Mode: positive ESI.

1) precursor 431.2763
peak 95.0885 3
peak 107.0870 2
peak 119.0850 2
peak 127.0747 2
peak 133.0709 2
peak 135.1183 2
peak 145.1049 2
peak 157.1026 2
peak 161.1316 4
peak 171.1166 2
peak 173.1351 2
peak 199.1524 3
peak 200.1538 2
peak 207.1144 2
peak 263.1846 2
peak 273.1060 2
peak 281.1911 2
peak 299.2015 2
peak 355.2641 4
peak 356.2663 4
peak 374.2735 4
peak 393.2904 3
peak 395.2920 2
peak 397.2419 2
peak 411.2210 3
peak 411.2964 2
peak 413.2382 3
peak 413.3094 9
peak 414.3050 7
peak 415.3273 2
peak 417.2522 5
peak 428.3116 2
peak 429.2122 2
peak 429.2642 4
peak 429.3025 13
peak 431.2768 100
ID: Composition C24H40NaO5+; not identified further. This scan alone may not settle the call. Retention time: 5.8 min.

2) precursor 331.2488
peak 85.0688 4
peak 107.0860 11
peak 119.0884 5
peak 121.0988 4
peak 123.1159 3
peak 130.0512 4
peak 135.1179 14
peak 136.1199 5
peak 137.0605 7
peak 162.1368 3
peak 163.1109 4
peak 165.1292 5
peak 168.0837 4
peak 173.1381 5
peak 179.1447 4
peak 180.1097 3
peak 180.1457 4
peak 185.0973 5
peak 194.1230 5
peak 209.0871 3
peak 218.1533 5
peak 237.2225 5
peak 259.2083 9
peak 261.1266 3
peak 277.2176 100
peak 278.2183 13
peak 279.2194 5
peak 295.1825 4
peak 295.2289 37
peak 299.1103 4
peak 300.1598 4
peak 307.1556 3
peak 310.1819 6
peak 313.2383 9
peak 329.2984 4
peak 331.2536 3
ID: C18H35O5+; most likely C18H34O5 as [M+H]+. No structure assigned. (p = 0.82). Retention time: 5.7 min.
Annotated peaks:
  313.2383 C18H33O4+ (H2O lost)
  295.2289 C18H31O3+ (2 H2O lost)
  277.2176 C18H29O2+ (3 H2O lost)
  237.2225 C16H29O+ (C2H6O4 lost)
  137.0605 C8H9O2+
  135.1179 C10H15+
  107.0860 C8H11+

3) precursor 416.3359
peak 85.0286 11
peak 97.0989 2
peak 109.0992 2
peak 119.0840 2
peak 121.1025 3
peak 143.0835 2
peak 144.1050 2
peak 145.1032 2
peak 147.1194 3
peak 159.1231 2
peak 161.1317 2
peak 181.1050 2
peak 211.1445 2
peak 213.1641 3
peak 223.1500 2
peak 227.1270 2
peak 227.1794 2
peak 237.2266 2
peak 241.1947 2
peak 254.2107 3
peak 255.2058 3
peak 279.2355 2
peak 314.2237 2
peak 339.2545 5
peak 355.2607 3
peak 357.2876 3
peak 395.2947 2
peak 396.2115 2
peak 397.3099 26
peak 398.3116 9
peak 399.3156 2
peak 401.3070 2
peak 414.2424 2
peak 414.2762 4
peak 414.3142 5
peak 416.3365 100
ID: By mass alone: 85.0286 C4H5O2+. No formula scored well. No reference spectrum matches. Retention time: 5.7 min.

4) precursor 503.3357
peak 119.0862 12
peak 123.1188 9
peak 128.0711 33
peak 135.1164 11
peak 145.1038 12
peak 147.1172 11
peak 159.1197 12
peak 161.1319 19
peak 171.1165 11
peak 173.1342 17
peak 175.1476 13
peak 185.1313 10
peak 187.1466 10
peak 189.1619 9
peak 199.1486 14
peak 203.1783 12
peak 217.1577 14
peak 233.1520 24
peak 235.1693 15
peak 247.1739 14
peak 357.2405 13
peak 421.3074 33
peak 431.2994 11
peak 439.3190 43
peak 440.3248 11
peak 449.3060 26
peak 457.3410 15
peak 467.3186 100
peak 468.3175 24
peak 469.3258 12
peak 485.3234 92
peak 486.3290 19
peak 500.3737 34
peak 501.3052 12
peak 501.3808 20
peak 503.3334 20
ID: Composition C30H47O6+; not identified further. This scan alone may not settle the call. Retention time: 5.7 min.

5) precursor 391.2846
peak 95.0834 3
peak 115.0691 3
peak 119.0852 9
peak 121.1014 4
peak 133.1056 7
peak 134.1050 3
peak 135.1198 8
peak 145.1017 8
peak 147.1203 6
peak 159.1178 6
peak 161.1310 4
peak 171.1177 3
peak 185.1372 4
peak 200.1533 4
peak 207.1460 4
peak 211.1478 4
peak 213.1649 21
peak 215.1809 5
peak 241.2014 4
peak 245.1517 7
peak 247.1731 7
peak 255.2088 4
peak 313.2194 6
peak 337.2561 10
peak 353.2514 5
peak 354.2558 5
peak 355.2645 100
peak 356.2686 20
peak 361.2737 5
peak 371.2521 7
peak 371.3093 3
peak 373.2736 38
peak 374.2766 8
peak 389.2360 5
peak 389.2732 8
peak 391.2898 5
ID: Tentatively cholic acid, CC(CCC(=O)O)C1CCC2C3C(O)CC4CC(O)CCC4(C)C3CC(O)C12C or a related isomer (C24H40O5, [M+H-H2O]+). This scan alone may not settle the call. (p = 0.56). Retention time: 5.8 min.
Annotated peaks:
  391.2898 C24H39O4+ (precursor)
  373.2736 C24H37O3+ (H2O lost)
  361.2737 C23H37O3+ (CH2O lost)
  355.2645 C24H35O2+ (2 H2O lost)
  215.1809 C16H23+
  213.1649 C16H21+
  159.1178 C12H15+
  145.1017 C11H13+
  121.1014 C9H13+
  119.0852 C9H11+
Chance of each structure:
  3beta-Hydroxy-11-oxo-5beta-cholan-24-oic Acid, CC(CCC(=O)O)C1CCC2C3CCC4CC(O)CCC4(C)C3C(=O)CC12C as [M+H]+ 5%
  cholic acid, CC(CCC(=O)O)C1CCC2C3C(O)CC4CC(O)CCC4(C)C3CC(O)C12C as [M+H-H2O]+ 4%
  3a,7k-chenodeoxy-cholic-acid, CC(CCC(=O)O)C1CCC2C3C(=O)CC4CC(O)CCC4(C)C3CCC12C as [M+H]+ 3%
  none of these 88%

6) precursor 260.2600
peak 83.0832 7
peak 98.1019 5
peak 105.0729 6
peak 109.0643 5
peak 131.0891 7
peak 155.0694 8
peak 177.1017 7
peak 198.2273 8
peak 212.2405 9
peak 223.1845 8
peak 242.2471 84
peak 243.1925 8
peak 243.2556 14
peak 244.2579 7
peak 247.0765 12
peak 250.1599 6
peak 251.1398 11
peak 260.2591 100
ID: Composition C15H34NO2+; not identified further. This scan alone may not settle the call. (p = 0.92). Retention time: 5.7 min.
Annotated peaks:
  260.2591 C15H34NO2+ (precursor)
  242.2471 C15H32NO+ (H2O lost)

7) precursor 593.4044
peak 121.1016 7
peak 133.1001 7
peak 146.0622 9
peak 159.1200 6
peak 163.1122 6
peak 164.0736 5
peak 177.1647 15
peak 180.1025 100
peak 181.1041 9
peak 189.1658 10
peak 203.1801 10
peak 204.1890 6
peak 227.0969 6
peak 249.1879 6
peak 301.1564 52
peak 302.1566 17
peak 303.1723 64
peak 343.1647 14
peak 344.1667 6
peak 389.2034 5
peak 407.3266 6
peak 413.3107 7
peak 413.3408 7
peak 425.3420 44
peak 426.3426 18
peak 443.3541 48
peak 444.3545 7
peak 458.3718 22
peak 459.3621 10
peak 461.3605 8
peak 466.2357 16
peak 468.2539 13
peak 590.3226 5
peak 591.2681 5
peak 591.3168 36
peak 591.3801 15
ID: Composition C34H57O8+; not identified further. This scan alone may not settle the call. Retention time: 5.7 min.

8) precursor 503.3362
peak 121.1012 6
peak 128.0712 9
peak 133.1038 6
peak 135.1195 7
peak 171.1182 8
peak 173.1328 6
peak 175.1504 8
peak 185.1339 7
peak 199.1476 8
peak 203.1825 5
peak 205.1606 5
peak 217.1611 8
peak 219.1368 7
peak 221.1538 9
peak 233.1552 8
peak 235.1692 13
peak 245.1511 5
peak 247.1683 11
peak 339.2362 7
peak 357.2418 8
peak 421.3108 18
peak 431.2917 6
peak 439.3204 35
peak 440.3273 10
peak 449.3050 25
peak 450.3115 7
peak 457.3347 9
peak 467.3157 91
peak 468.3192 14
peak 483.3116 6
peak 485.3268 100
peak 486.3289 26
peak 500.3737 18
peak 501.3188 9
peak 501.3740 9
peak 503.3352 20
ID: C30H47O6+; most likely C30H46O6 as [M+H]+. No structure assigned. (p = 0.88). Retention time: 5.8 min.
Annotated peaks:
  503.3352 C30H47O6+ (precursor)
  485.3268 C30H45O5+ (H2O lost)
  467.3157 C30H43O4+ (2 H2O lost)
  457.3347 C29H45O4+ (CH2O2 lost)
  449.3050 C30H41O3+ (3 H2O lost)
  440.3273 C29H44O3+•
  439.3204 C29H43O3+ (CH2O2 + H2O lost)
  421.3108 C29H41O2+ (CH6O4 lost)
  357.2418 C23H33O3+
  247.1683 C16H23O2+
  235.1692 C15H23O2+
  233.1552 C15H21O2+
  221.1538 C14H21O2+
  199.1476 C15H19+
  185.1339 C14H17+
  173.1328 C13H17+
  171.1182 C13H15+
  121.1012 C9H13+

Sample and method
Organism: Mus musculus
MS platform: maXis
Preparation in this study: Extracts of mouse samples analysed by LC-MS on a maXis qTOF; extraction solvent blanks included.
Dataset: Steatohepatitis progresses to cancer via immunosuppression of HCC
